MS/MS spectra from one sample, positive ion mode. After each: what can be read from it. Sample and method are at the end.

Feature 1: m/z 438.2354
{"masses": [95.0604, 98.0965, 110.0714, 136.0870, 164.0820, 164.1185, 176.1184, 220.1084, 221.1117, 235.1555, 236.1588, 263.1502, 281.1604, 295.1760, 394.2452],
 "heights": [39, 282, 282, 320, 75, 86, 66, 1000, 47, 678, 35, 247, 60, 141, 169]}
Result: Precursor loses CO2 to 394.2452, C8H13NO5 to 235.1555. By mass alone: 136.0870 C7H10N3+, 110.0714 C5H8N3+, 98.0965 C6H12N+. Tentative formulas, best first: C20H32N5O6+ 0.16. Eluted at 2.2 min.

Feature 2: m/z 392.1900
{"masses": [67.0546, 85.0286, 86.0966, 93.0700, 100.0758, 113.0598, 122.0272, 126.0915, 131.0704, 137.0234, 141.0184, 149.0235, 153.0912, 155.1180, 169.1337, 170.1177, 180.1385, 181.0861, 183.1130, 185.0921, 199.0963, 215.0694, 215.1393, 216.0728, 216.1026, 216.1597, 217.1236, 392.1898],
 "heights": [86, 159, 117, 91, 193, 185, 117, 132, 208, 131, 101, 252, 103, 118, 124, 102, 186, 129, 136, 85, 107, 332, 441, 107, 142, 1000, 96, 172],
 "label": ["C5H7+", "C4H5O2+", "C5H12N+", "C7H9+", "C5H10NO+", "C6H9O2+", "", "C7H12NO+", "C6H11O3+", "C7H5O3+", "C6H5O4+", "C8H5O3+", "C9H13O2+", "", "", "C9H16NO2+", "C11H18NO+", "C10H13O3+", "", "", "C10H15O4+", "C13H11O3+", "", "", "", "C11H22NO3+", "C14H17O2+", "C17H30NO9+ precursor"]}
Result: Best ion formula, uncertain: C17H30NO9+. This scan alone may not settle the call. Eluted at 2.2 min.

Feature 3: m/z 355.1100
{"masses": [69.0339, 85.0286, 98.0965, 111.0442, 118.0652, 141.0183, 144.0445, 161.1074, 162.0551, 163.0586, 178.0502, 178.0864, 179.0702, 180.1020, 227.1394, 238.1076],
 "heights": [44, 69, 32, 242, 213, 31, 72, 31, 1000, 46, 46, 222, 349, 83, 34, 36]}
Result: By mass alone: 118.0652 C8H8N+, 111.0442 C6H7O2+, 85.0286 C4H5O2+. Eluted at 2.2 min.

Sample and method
Species: Homo sapiens
MS platform: Q Exactive
Study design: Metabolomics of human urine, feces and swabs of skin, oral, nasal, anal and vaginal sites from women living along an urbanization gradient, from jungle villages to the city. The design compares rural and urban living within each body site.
Method: C18 positive ESI, Q Exactive
Clinical group: healthy
Material: urine
Extract: methanol
Study: Amerindians UrbanizationGradient
